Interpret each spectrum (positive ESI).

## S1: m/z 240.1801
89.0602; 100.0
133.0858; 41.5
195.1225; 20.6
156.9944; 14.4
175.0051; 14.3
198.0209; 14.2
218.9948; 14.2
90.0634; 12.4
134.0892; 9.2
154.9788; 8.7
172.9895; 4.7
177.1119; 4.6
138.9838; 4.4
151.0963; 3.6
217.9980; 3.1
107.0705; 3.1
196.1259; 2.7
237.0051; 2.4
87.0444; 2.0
Tentatively 3,6,9,12-Tetraoxatetradecan-1-ol, CCOCCOCCOCCOCCO (C10H22O5, [M+NH4]+). This scan alone may not settle the call. RT 0.9 min.
Possible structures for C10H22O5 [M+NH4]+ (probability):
- 3,6,9,12-Tetraoxatetradecan-1-ol, CCOCCOCCOCCOCCO 0.68
- not listed 0.32
Peak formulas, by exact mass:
- m/z 195.1225 C8H19O5+
- m/z 177.1119 C8H17O4+
- m/z 89.0602 C4H9O2+

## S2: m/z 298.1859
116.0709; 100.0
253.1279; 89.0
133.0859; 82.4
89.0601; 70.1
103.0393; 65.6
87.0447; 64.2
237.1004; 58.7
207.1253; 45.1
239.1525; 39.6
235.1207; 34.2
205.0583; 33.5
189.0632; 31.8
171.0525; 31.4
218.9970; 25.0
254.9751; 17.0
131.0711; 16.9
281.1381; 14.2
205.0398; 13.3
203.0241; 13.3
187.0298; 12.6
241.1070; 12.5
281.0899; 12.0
Best ion formula, uncertain: C12H28NO7+. RT 0.9 min.
Peak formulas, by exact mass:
- m/z 253.1279 C10H21O7+
- m/z 207.1253 C12H17NO2+•
- m/z 131.0711 C6H11O3+
- m/z 103.0393 C4H7O3+
- m/z 89.0601 C4H9O2+
- m/z 87.0447 C4H7O2+

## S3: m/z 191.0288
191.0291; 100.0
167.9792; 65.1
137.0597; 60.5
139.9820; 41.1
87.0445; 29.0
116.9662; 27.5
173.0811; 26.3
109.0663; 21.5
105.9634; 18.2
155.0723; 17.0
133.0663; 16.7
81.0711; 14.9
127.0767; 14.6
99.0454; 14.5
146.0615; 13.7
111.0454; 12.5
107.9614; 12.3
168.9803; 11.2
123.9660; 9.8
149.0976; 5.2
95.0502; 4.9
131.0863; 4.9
Reads as calcium adduct ion (CaC5H13NO2S+). RT 0.9 min.

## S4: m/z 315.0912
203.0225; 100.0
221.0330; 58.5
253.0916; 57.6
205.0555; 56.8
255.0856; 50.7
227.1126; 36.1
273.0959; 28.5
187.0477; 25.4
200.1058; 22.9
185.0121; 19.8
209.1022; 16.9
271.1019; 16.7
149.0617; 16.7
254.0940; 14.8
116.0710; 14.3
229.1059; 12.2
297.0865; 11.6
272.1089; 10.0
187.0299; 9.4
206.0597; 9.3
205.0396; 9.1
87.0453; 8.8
Losses from the precursor: CO2 to 271.1019. RT 1.0 min.

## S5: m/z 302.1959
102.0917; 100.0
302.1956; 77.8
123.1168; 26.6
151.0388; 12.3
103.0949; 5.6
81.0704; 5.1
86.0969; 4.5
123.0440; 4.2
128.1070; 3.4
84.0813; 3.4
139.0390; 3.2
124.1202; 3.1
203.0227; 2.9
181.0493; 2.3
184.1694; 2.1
[M+H]+ of C15H27NO5, probably CC1(C)CC(OC(=O)CCC(=O)O)CC(C)(C)N1CCO. RT 1.0 min.
Possible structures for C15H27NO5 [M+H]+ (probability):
- CC1(C)CC(OC(=O)CCC(=O)O)CC(C)(C)N1CCO 0.71
- not listed 0.29
Peak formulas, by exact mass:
- m/z 302.1956 C15H28NO5+ precursor
- m/z 151.0388 C8H7O3+
- m/z 123.1168 C9H15+
- m/z 123.0440 C7H7O2+
- m/z 102.0917 C5H12NO+
- m/z 86.0969 C5H12N+
- m/z 81.0704 C6H9+

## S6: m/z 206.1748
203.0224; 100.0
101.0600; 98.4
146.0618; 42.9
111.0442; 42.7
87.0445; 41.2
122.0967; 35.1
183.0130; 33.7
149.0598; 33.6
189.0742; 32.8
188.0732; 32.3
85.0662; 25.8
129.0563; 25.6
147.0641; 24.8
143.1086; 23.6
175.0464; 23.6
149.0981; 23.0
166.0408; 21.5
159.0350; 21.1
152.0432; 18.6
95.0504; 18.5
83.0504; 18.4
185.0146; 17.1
Best ion formula, uncertain: C10H24NO3+. Much of the strong signal is not assigned to this ion. RT 1.0 min.

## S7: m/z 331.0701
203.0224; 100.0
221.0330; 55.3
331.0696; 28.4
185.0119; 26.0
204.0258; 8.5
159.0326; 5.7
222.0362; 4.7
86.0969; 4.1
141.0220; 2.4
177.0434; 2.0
Losses from the precursor: C6H10O4 to 185.0119. Tentative formulas, best first: C12H16N2O7P+ (score 0.09, explains 80%). RT 1.0 min.

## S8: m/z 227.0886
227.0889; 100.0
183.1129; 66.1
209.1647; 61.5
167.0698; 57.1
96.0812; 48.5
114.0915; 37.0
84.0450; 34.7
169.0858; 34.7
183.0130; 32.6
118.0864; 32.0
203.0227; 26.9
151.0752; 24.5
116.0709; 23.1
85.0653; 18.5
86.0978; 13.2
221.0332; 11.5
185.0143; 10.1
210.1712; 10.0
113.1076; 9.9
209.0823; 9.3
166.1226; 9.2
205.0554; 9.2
Low-mass fragments fit 85.0653 C5H9O+. RT 1.0 min.

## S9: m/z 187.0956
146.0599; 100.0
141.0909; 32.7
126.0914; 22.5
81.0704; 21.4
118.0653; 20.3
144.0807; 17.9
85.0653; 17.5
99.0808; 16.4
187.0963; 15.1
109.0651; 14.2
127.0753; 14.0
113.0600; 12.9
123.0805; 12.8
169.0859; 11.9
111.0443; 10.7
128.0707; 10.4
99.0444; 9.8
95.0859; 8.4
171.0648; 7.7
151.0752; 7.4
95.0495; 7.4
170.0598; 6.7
Ion C9H15O4+, likely [M+H]+ of C9H14O4; structure open. RT 1.0 min.

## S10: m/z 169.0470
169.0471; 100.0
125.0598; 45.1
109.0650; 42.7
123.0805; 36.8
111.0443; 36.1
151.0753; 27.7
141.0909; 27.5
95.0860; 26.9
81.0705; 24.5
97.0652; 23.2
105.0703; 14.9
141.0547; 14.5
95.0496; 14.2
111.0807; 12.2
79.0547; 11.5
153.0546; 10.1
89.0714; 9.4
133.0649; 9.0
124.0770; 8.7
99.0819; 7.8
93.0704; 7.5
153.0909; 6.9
Best ion formula, uncertain: C6H10NaO4+. This scan alone may not settle the call. RT 1.0 min.

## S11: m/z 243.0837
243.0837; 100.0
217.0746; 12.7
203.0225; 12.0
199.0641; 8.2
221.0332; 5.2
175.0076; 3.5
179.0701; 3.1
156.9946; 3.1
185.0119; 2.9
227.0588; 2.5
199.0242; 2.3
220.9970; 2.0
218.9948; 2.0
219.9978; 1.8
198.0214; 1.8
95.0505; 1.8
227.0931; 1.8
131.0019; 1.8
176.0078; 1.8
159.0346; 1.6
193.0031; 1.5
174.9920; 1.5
Composition C9H16NaO6+; not identified further. This ion alone may not settle the call. RT 1.0 min.

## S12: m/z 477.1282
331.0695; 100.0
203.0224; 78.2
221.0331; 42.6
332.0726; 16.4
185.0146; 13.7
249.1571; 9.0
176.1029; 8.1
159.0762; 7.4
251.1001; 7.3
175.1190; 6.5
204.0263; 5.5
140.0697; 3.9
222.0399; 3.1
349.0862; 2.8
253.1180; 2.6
Reads as metal adduct ion. RT 1.0 min.

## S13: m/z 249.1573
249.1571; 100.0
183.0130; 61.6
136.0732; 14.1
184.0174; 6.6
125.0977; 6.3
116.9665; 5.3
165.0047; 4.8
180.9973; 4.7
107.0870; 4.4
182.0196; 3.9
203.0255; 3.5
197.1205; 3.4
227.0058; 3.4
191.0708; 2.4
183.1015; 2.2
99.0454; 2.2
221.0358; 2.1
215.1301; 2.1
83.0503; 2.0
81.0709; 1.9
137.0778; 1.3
Composition C12H22N2NaO2+; not identified further. This scan alone may not settle the call. RT 1.1 min.

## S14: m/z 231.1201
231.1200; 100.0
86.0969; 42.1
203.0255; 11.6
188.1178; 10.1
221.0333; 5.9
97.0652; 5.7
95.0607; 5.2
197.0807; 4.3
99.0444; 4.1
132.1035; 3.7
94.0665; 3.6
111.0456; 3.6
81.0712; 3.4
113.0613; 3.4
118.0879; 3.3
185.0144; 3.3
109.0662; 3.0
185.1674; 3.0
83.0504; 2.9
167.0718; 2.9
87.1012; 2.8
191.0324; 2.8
Low-mass fragments fit 95.0607 C5H7N2+. RT 1.1 min.

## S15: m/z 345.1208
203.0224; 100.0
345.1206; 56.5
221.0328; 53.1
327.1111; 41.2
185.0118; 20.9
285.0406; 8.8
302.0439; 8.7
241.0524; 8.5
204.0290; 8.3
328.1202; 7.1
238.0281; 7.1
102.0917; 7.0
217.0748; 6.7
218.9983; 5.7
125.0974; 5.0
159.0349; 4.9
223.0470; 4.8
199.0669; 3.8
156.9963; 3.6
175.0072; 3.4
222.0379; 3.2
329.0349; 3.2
Losses from the precursor: H2O to 327.1111. Tentative formulas, best first: C14H22N2O6P+ (score 0.77, explains 73%). If right, neutral C14H21N2O6P, [M+H]+. Under C14H22N2O6P+: assigned ions: 327.1111 C14H20N2O5P+, 221.0328 C6H10N2O5P+, 217.0748 C8H14N2O3P+, 203.0224 C6H8N2O4P+, 185.0118 C6H6N2O3P+, 102.0917 C5H12NO+. RT 1.1 min.

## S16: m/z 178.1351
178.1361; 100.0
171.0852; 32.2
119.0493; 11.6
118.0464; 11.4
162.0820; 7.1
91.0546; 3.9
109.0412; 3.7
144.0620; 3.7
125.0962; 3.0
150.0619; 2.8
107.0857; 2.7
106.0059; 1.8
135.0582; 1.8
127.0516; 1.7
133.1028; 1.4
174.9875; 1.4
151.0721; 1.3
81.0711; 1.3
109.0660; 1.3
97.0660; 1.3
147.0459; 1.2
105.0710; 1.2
Low-mass fragments fit 107.0857 C8H11+, 91.0546 C7H7+. RT 1.1 min.

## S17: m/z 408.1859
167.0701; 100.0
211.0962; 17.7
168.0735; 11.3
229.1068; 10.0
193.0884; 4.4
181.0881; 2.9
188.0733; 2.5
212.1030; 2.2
[M+NH4]+ of C17H26O10; a weak lead is COc1cc(CC(O)CO)cc(OC)c1OC1OC(CO)C(O)C(O)C1O or something close to it. RT 1.1 min.
Possible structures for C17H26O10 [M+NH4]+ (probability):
- COc1cc(CC(O)CO)cc(OC)c1OC1OC(CO)C(O)C(O)C1O 0.53
- Todatriol glucoside, COc1cc(CC(O)COC2OC(CO)C(O)C(O)C2O)cc(O)c1OC 0.10
- COc1cc(CC(O)COC2OC(CO)C(O)C(O)C2O)cc(OC)c1O 0.06
- not listed 0.31
Peak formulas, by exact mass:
- m/z 229.1068 C11H17O5+
- m/z 211.0962 C11H15O4+
- m/z 167.0701 C9H11O3+

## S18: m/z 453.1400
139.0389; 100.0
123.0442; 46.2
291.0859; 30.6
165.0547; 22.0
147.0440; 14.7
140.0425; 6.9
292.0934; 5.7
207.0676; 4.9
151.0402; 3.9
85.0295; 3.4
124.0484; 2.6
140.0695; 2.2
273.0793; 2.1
[M+H]+ of C21H24O11; a weak lead is Catechin 7-O-glucopyranoside, OCC1OC(Oc2cc(O)c3c(c2)OC(c2ccc(O)c(O)c2)C(O)C3)C(O)C(O)C1O or something close to it. Likely class: Flavonoids. RT 1.1 min.
Possible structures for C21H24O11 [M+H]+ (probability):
- Catechin 7-O-glucopyranoside, OCC1OC(Oc2cc(O)c3c(c2)OC(c2ccc(O)c(O)c2)C(O)C3)C(O)C(O)C1O 0.50
- Catechin-5-O-glucoside, OCC1OC(Oc2cc(O)cc3c2CC(O)C(c2ccc(O)c(O)c2)O3)C(O)C(O)C1O 0.17
- Catechin 4'-O-glucopyranoside, OCC1OC(Oc2ccc(C3Oc4cc(O)cc(O)c4CC3O)cc2O)C(O)C(O)C1O 0.07
- Catechin 3'-glucoside, OCC1OC(Oc2cc(C3Oc4cc(O)cc(O)c4CC3O)ccc2O)C(O)C(O)C1O 0.05
- not listed 0.21
Peak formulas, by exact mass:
- m/z 291.0859 C15H15O6+
- m/z 165.0547 C9H9O3+
- m/z 147.0440 C9H7O2+
- m/z 139.0389 C7H7O3+
- m/z 123.0442 C7H7O2+

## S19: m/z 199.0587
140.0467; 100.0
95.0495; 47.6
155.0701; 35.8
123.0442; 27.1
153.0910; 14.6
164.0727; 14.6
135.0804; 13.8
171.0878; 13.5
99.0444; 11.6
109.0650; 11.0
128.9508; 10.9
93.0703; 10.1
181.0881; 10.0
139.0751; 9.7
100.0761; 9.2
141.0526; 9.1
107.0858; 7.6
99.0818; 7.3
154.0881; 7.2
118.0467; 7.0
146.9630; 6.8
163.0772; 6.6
[M+H]+ of C9H10O5; a weak lead is Syringic acid, COc1cc(C(=O)O)cc(OC)c1O or something close to it. Likely class: Benzene and substituted derivatives. RT 1.1 min.
Possible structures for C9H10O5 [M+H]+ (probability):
- Syringic acid, COc1cc(C(=O)O)cc(OC)c1O 0.33
- 3-Hydroxy-4,5-dimethoxybenzoic acid, COc1cc(C(=O)O)cc(O)c1OC 0.16
- not listed 0.51
Peak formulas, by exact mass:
- m/z 155.0701 C8H11O3+
- m/z 140.0467 C7H8O3+•
- m/z 123.0442 C7H7O2+
- m/z 109.0650 C7H9O+
- m/z 99.0444 C5H7O2+
- m/z 95.0495 C6H7O+
- m/z 93.0703 C7H9+

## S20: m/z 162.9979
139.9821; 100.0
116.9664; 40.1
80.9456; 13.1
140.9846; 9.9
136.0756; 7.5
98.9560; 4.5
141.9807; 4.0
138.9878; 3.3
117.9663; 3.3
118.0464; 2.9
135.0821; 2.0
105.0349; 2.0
Reads as inorganic or metal-containing ion. RT 1.1 min.

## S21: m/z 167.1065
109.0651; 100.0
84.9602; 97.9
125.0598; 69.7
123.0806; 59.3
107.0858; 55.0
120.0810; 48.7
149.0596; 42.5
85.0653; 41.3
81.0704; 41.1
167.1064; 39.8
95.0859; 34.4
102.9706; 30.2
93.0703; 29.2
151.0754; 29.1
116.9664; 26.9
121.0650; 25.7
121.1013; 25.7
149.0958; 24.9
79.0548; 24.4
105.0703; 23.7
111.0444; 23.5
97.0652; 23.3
Losses from the precursor: C3H6 to 125.0598, CH2O2 to 121.1013, C2H6O to 121.0650, C2H4O2 to 107.0858. Low-mass fragments fit 125.0598 C7H9O2+, 123.0806 C8H11O+, 121.1013 C9H13+, 121.0650 C8H9O+, 120.0810 C8H10N+, 111.0444 C6H7O2+, 109.0651 C7H9O+, 107.0858 C8H11+, 105.0703 C8H9+, 97.0652 C6H9O+, 95.0859 C7H11+, 93.0703 C7H9+, 85.0653 C5H9O+, 81.0704 C6H9+, 79.0548 C6H7+. Possible markers: 120.0810 (phenylalanine immonium). RT 1.2 min.

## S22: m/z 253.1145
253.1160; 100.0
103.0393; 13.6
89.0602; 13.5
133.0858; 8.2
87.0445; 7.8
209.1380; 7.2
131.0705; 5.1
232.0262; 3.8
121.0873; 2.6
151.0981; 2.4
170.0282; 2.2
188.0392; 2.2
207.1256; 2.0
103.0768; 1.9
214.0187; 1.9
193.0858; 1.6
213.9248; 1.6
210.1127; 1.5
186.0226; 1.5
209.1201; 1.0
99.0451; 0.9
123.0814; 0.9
Low-mass fragments fit 131.0705 C6H11O3+, 103.0393 C4H7O3+, 89.0602 C4H9O2+, 87.0445 C4H7O2+. Possible markers: 89.0602 (polyethylene glycol unit). RT 1.2 min.

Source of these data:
Source given for the study: environmental samples
MS platform: Q Exactive
Setting: roommates apartment
Material: surface swab
Extract: 50% ethanol swab
Title: MS Human Habitat Group 4
Keywords: Room, floor, furniture, environment
